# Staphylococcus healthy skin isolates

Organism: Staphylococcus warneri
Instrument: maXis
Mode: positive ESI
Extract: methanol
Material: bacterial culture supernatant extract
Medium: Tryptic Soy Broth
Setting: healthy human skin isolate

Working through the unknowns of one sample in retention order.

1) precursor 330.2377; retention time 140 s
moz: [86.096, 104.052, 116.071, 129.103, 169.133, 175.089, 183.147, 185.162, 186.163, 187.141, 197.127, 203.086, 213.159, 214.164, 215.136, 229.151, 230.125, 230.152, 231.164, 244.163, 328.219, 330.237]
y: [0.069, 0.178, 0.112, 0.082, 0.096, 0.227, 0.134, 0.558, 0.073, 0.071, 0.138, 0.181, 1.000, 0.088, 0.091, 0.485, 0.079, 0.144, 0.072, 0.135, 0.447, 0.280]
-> Likely formula C16H31N3O4 ([M+H]+, ion C16H32N3O4+).

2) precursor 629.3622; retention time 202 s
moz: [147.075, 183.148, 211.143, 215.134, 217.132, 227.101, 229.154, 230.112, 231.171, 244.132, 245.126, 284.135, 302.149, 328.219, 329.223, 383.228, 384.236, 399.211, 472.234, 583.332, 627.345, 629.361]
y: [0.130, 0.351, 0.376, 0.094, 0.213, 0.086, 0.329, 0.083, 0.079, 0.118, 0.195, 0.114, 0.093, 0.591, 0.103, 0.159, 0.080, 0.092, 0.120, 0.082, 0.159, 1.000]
ann: [null, "C10H19N2O+", "C11H19N2O2+", null, null, null, "C11H21N2O3+", "C9H16N3O4+", "C11H23N2O3+", "C15H18NO2+", null, "C11H18N5O4+", null, null, null, null, null, null, "C26H34NO7+ loss of C6H15N5", null, null, "C32H49N6O7+ (precursor)"]
-> Likely formula C32H48N6O7 ([M+H]+, ion C32H49N6O7+). Likely class: Polypeptides. A better scan would help confirm this.
Chance of each structure for C32H48N6O7 [M+H]+: CCC(C)C(NC(=O)C1CCCN1C(=O)C(Cc1ccccc1)NC(=O)C1CCCN1C(=O)CN)C(=O)NC(C(=O)O)C(C)C 27%; CC(C)CC(NC(=O)C1CCCN1C(=O)C(Cc1ccccc1)NC(=O)C1CCCN1C(=O)CN)C(=O)NC(C(=O)O)C(C)C (in silico) 3%; none of these 70%

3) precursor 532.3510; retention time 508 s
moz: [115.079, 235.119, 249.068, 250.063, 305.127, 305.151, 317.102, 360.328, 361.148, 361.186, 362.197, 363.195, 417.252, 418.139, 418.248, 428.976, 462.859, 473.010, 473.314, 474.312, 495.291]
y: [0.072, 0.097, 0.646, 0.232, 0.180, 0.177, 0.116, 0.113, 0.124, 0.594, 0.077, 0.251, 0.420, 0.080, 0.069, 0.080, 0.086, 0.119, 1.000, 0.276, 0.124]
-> Tentative formulas, best first: C33H46N3O3+, score 0.08.

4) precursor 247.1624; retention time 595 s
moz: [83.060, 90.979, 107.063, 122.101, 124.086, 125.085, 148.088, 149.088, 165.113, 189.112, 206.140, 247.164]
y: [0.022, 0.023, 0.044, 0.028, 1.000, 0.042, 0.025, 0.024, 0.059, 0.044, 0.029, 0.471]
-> The ion at 124.086 would be the monomer if this is a proton-bound dimer. Tentative formulas, best first: C11H23N2O4+, score 0.18.
